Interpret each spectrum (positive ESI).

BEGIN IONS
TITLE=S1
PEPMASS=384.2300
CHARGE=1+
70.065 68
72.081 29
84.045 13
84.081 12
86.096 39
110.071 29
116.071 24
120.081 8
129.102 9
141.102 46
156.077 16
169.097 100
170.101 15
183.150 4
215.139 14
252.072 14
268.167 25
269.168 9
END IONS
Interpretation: Fragments with one fitting formula: 169.097 C8H13N2O2+, 156.077 C6H10N3O2+, 141.102 C7H13N2O+, 120.081 C8H10N+, 116.071 C5H10NO2+, 110.071 C5H8N3+, 86.096 C5H12N+, 84.081 C5H10N+, 84.045 C4H6NO+, 72.081 C4H10N+, 70.065 C4H8N+. Possible markers: 110.071 (histidine immonium), 86.096 (leucine or isoleucine immonium), 70.065 (proline immonium). RT 1.2 min.

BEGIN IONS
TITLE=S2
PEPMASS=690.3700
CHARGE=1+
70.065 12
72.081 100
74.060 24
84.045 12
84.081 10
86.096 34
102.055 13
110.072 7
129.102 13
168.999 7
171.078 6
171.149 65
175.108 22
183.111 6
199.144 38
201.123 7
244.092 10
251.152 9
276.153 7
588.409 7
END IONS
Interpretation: Fragments with one fitting formula: 171.149 C9H19N2O+, 110.072 C5H8N3+, 102.055 C4H8NO2+, 86.096 C5H12N+, 84.081 C5H10N+, 84.045 C4H6NO+, 74.060 C3H8NO+, 72.081 C4H10N+, 70.065 C4H8N+. Possible markers: 86.096 (leucine or isoleucine immonium). RT 1.1 min.

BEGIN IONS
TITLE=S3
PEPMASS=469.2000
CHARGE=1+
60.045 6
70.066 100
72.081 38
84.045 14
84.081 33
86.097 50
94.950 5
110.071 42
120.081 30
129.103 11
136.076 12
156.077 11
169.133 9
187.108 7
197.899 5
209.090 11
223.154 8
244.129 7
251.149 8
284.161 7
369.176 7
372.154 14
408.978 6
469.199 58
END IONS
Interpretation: Fragments with one fitting formula: 156.077 C6H10N3O2+, 136.076 C8H10NO+, 120.081 C8H10N+, 110.071 C5H8N3+, 86.097 C5H12N+, 84.081 C5H10N+, 84.045 C4H6NO+, 72.081 C4H10N+, 70.066 C4H8N+. Possible markers: 120.081 (phenylalanine immonium), 110.071 (histidine immonium), 86.097 (leucine or isoleucine immonium). RT 1.3 min.

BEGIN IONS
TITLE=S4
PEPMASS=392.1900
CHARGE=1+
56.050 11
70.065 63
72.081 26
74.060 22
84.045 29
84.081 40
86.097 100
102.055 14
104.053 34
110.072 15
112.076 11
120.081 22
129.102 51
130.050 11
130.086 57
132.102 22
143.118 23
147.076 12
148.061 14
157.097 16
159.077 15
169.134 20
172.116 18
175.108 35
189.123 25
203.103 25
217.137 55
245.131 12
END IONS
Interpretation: Fragments with one fitting formula: 169.134 C9H17N2O+, 159.077 C6H11N2O3+, 157.097 C7H13N2O2+, 148.061 C5H10NO4+, 147.076 C5H11N2O3+, 143.118 C7H15N2O+, 132.102 C6H14NO2+, 130.086 C6H12NO2+, 130.050 C5H8NO3+, 120.081 C8H10N+, 112.076 C6H10NO+, 110.072 C5H8N3+, 102.055 C4H8NO2+, 86.097 C5H12N+, 84.081 C5H10N+, 84.045 C4H6NO+, 74.060 C3H8NO+, 72.081 C4H10N+, 70.065 C4H8N+, 56.050 C3H6N+. Possible markers: 120.081 (phenylalanine immonium), 86.097 (leucine or isoleucine immonium), 84.081 (lysine or pipecolate immonium). RT 0.7 min.

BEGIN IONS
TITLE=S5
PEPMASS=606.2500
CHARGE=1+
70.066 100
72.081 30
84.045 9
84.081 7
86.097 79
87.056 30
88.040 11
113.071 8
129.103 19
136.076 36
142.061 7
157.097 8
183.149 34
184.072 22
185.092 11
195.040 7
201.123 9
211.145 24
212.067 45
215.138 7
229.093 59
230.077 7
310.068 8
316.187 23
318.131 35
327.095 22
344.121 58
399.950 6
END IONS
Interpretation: Fragments with one fitting formula: 157.097 C7H13N2O2+, 142.061 C5H8N3O2+, 136.076 C8H10NO+, 113.071 C5H9N2O+, 88.040 C3H6NO2+, 87.056 C3H7N2O+, 86.097 C5H12N+, 84.081 C5H10N+, 84.045 C4H6NO+, 72.081 C4H10N+, 70.066 C4H8N+. Possible markers: 136.076 (tyrosine immonium), 70.066 (proline immonium). RT 1.9 min.

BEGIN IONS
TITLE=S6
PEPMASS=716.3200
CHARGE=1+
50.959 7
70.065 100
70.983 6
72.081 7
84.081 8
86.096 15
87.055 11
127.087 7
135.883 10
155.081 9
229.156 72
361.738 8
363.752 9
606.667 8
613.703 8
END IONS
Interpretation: Fragments with one fitting formula: 155.081 C7H11N2O2+, 127.087 C6H11N2O+, 87.055 C3H7N2O+, 86.096 C5H12N+, 84.081 C5H10N+, 72.081 C4H10N+, 70.065 C4H8N+. Possible markers: 70.065 (proline immonium). RT 1.4 min.

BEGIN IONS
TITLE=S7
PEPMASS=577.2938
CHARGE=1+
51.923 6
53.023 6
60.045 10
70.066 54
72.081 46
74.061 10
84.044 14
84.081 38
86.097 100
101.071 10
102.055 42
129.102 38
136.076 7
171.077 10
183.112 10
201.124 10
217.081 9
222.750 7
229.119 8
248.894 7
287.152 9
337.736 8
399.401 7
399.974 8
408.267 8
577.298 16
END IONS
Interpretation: Fragments with one fitting formula: 171.077 C7H11N2O3+, 136.076 C8H10NO+, 102.055 C4H8NO2+, 101.071 C4H9N2O+, 86.097 C5H12N+, 84.081 C5H10N+, 84.044 C4H6NO+, 74.061 C3H8NO+, 72.081 C4H10N+, 70.066 C4H8N+, 60.045 C2H6NO+. Possible markers: 86.097 (leucine or isoleucine immonium), 84.081 (lysine or pipecolate immonium), 70.066 (proline immonium). Ranked ion formulas (unconfirmed): C30H45N2O7S+, score 0.11. RT 0.8 min.

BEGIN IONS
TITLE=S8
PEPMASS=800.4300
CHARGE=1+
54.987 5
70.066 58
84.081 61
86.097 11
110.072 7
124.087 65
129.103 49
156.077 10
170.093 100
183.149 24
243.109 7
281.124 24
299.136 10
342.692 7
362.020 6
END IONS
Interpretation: Fragments with one fitting formula: 170.093 C7H12N3O2+, 156.077 C6H10N3O2+, 124.087 C6H10N3+, 86.097 C5H12N+, 84.081 C5H10N+, 70.066 C4H8N+. Possible markers: 84.081 (lysine or pipecolate immonium), 70.066 (proline immonium). RT 0.6 min.

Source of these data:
Organism: Mus musculus
Instrument: Q Exactive
Study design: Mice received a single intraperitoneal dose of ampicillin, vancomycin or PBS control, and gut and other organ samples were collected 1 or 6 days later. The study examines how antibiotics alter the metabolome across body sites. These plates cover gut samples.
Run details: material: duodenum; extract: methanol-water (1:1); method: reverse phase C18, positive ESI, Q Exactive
Dataset: ABX 3D Mouse Plates 1-16
